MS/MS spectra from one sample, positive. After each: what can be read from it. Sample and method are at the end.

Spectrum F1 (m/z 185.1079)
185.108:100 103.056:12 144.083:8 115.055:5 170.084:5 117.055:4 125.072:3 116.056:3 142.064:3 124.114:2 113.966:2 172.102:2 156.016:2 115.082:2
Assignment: Tentative composition C12H13N2+. Elutes at 283 s.

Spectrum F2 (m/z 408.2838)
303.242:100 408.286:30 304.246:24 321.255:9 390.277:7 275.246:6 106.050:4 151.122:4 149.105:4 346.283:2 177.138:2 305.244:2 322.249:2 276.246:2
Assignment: Tentative formulas, best first: C22H38N3O4+, score 0.63. Top candidate: [M+H]+ of C22H37N3O4. If C22H38N3O4+: fragments: 390.277 C22H36N3O3+, 321.255 C19H33N2O2+, 303.242 C19H31N2O+, 106.050 C3H8NO3+. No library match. Elutes at 283 s.

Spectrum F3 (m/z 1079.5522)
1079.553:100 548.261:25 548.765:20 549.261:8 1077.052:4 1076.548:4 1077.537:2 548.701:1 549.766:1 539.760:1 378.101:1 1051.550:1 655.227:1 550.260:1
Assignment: Tentative composition C49H76N12NaO14+. This ion alone may not settle the call. Elutes at 285 s.

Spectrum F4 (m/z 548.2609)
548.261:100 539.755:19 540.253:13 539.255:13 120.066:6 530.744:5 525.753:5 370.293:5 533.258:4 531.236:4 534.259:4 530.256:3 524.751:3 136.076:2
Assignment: Neutral losses: NH3 to 531.236, H2O to 530.256. Low-mass fragments fit 120.066 C4H10NO3+. Formula: undetermined. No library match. Elutes at 286 s.

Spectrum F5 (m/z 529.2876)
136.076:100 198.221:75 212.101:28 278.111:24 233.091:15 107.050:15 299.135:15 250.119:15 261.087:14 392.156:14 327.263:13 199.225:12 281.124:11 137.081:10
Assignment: Low-mass fragments fit 107.050 C7H7O+. Formula: undetermined. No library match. Elutes at 287 s.

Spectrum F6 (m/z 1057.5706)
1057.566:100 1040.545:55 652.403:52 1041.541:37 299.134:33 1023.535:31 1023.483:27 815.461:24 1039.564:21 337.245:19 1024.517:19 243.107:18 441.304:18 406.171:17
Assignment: Tentative composition C49H77N12O14+. (p = 0.89). Elutes at 287 s.
Annotated peaks: 1057.566 = C49H77N12O14+ (precursor); 1041.541 = C48H73N12O14+ (CH4 lost); 1040.545 = C49H74N11O14+ (NH3 lost); 1039.564 = C49H75N12O13+ (H2O lost); 1023.535 = C48H71N12O13+ (CH6O lost)
Candidates for C49H76N12O14 [M+H]+, with the chance of each: C-15 iturin A, CCC(C)CCCCCCCCC1CC(=O)NC(CC(N)=O)C(=O)NC(Cc2ccc(O)cc2)C(=O)NC(CC(N)=O)C(=O)NC(CCC(N)=O)C(=O)N2CCCC2C(=O)NC(CC(N)=O)C(=O)NC(CO)C(=O)N1: 0.18; Iturin A-4, CC(C)CCCCCCCCCC1CC(O)=NC(CC(N)=O)C(O)=NC(Cc2ccc(O)cc2)C(O)=NC(CC(N)=O)C(O)=NC(CCC(N)=O)C(=O)N2CCCC2C(O)=NC(CC(N)=O)C(O)=NC(CO)C(O)=N1: 0.12; CCCCCCCCCCCCC1CC(=O)NC(CC(N)=O)C(=O)NC(Cc2ccc(O)cc2)C(=O)NC(CC(N)=O)C(=O)NC(CCC(N)=O)C(=O)N2CCCC2C(=O)NC(CC(N)=O)C(=O)NC(CO)C(=O)N1: 0.11; something else: 0.59

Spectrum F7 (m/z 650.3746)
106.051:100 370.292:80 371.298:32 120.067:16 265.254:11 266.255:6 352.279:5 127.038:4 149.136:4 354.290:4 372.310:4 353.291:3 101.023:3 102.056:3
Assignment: Tentative composition C31H56NO13+. (p = 0.65). Elutes at 293 s.
Annotated peaks: 265.254 = C18H33O+; 127.038 = C6H7O3+; 120.067 = C4H10NO3+; 106.051 = C3H8NO3+

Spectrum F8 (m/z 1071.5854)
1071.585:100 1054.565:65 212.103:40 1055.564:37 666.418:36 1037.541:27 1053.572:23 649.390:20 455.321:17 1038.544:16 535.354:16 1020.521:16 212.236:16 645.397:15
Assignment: Neutral losses: NH3 to 1054.565. Formula: undetermined. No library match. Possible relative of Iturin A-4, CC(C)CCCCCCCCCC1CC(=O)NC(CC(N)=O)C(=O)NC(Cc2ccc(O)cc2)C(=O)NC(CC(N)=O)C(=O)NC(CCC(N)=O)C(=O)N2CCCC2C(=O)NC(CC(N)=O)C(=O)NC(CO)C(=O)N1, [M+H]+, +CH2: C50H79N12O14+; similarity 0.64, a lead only. Elutes at 300 s.

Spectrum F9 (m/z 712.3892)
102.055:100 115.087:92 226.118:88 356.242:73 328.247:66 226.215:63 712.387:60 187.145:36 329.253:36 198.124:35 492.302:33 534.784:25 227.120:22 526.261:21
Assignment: Low-mass fragments fit 115.087 C5H11N2O+, 102.055 C4H8NO2+. Formula: undetermined. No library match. Elutes at 308 s.

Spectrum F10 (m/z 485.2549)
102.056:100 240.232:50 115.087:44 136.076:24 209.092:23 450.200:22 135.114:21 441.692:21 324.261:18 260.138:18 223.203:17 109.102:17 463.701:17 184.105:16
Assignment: Low-mass fragments fit 115.087 C5H11N2O+, 109.102 C8H13+, 102.056 C4H8NO2+. Formula: undetermined. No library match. Elutes at 318 s.

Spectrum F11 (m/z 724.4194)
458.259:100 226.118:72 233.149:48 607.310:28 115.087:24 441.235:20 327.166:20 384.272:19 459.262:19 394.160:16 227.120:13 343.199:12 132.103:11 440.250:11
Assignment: Low-mass fragments fit 115.087 C5H11N2O+. Formula: undetermined. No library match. Elutes at 320 s.

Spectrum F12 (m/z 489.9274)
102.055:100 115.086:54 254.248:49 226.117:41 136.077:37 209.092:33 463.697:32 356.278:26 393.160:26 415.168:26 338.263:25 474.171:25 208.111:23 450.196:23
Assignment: Low-mass fragments fit 115.086 C5H11N2O+, 102.055 C4H8NO2+. Formula: undetermined. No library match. Elutes at 333 s.

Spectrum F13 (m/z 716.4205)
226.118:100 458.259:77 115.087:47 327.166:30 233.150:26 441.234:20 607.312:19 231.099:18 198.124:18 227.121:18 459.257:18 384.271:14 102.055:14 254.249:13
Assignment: Low-mass fragments fit 115.087 C5H11N2O+, 102.055 C4H8NO2+. Formula: undetermined. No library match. Elutes at 337 s.

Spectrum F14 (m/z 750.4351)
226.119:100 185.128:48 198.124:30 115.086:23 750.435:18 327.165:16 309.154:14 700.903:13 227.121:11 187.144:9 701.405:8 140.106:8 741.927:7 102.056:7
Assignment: Low-mass fragments fit 115.086 C5H11N2O+, 102.056 C4H8NO2+. Formula: undetermined. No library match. Elutes at 338 s.

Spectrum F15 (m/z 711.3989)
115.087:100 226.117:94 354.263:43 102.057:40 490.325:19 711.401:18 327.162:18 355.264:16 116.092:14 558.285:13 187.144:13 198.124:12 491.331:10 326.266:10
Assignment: Low-mass fragments fit 115.087 C5H11N2O+, 102.057 C4H8NO2+. Formula: undetermined. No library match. Elutes at 338 s.

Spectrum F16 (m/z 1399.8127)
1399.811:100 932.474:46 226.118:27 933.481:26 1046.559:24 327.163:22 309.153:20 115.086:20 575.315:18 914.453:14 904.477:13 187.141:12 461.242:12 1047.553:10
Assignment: Low-mass fragments fit 115.086 C5H11N2O+. Formula: undetermined. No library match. Elutes at 338 s.

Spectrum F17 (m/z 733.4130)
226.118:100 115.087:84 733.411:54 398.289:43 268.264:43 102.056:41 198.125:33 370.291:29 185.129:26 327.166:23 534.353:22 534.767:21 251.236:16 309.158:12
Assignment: Low-mass fragments fit 115.087 C5H11N2O+, 102.056 C4H8NO2+. Formula: undetermined. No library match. Elutes at 343 s.

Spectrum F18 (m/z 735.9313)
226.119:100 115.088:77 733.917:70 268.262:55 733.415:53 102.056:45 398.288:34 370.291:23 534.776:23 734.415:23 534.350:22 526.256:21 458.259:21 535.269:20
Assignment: Low-mass fragments fit 115.088 C5H11N2O+, 102.056 C4H8NO2+. Formula: undetermined. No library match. Elutes at 344 s.

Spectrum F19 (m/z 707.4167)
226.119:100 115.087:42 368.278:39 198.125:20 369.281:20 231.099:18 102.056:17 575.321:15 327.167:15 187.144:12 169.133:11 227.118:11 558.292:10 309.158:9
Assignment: Low-mass fragments fit 115.087 C5H11N2O+, 102.056 C4H8NO2+. Formula: undetermined. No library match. Elutes at 347 s.

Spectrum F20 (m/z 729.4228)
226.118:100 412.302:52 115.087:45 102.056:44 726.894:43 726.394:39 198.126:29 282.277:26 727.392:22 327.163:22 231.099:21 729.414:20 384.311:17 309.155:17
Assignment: Low-mass fragments fit 115.087 C5H11N2O+, 102.056 C4H8NO2+. Formula: undetermined. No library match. Elutes at 352 s.

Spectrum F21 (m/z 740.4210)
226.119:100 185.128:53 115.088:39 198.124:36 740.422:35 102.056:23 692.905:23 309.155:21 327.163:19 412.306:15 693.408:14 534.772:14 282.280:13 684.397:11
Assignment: Low-mass fragments fit 115.088 C5H11N2O+, 102.056 C4H8NO2+. Formula: undetermined. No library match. Elutes at 357 s.

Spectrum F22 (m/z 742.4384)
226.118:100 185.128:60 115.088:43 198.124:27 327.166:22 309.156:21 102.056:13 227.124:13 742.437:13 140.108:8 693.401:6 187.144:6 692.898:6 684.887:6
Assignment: Low-mass fragments fit 115.088 C5H11N2O+, 102.056 C4H8NO2+. Formula: undetermined. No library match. Elutes at 358 s.

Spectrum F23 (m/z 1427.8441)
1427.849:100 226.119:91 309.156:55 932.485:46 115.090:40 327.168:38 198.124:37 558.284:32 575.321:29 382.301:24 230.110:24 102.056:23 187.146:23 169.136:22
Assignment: Low-mass fragments fit 102.056 C4H8NO2+. Formula: undetermined. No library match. Elutes at 361 s.

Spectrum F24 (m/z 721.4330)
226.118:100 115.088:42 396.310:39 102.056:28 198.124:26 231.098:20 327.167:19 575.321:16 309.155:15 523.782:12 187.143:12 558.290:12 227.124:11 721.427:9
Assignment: Low-mass fragments fit 115.088 C5H11N2O+, 102.056 C4H8NO2+. Formula: undetermined. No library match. Elutes at 376 s.

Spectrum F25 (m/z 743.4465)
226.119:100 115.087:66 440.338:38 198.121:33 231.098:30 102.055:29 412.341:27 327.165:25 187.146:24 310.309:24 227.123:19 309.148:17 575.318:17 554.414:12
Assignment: Low-mass fragments fit 115.087 C5H11N2O+, 102.055 C4H8NO2+. Formula: undetermined. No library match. Elutes at 381 s.

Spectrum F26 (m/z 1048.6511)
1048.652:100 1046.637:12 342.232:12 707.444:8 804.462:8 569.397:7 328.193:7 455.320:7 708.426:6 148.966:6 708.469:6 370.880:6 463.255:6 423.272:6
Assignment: Composition C51H91N7NaO14+; not identified further. Class: Carboxylic acids and derivatives. This ion alone may not settle the call. (p = 0.97). Elutes at 400 s.
Annotated peaks: 1048.652 = C51H91N7NaO14+ (precursor); 342.232 = C19H28N5O+

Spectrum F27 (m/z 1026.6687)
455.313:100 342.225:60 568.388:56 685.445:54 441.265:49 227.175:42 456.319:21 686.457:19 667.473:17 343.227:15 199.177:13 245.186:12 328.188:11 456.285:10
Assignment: [M+H]+ of C51H91N7O14; a weak lead is CC(C)CCCCCCCC(O)CC(=O)NC(CCC(=O)O)C(=O)NC(CC(C)C)C(=O)NC(CC(C)C)C(=O)NC(C(=O)NC(CC(=O)O)C(=O)NC(CC(C)C)C(=O)NC(CC(C)C)C(=O)O)C(C)C or something close to it. Class: Carboxylic acids and derivatives. (p = 0.51). Elutes at 402 s.
Annotated peaks: 245.186 = C12H25N2O3+; 227.175 = C12H23N2O2+
Candidates for C51H91N7O14 [M+H]+, with the chance of each: CC(C)CCCCCCCC(O)CC(=O)NC(CCC(=O)O)C(=O)NC(CC(C)C)C(=O)NC(CC(C)C)C(=O)NC(C(=O)NC(CC(=O)O)C(=O)NC(CC(C)C)C(=O)NC(CC(C)C)C(=O)O)C(C)C: 0.31; something else: 0.69

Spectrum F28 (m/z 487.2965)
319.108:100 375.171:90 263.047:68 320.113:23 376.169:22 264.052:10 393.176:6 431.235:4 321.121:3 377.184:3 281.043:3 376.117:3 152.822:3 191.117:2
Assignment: [M+H]+ of C29H43O4P; best candidate, uncertain: CC(C)(C)c1cc2c(c(C(C)(C)C)c1)OP(=O)(O)Oc1c(cc(C(C)(C)C)cc1C(C)(C)C)C2. (p = 0.57). Elutes at 411 s.
Annotated peaks: 431.235 = C25H36O4P+ (C4H8 lost); 375.171 = C21H28O4P+; 319.108 = C17H20O4P+; 263.047 = C13H12O4P+
Candidates for C29H43O4P [M+H]+, with the chance of each: CC(C)(C)c1cc2c(c(C(C)(C)C)c1)OP(=O)(O)Oc1c(cc(C(C)(C)C)cc1C(C)(C)C)C2: 0.57; something else: 0.43

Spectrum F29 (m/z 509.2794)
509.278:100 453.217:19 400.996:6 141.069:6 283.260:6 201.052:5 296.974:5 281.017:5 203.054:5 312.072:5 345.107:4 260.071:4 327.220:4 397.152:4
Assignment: Tentative composition C29H43NaO4P+. This ion alone may not settle the call. Elutes at 412 s.

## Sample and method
Source: Bacillus subtilis
MS platform: maXis
Genotype: morphotype S
Strain: EA-CB0015
Data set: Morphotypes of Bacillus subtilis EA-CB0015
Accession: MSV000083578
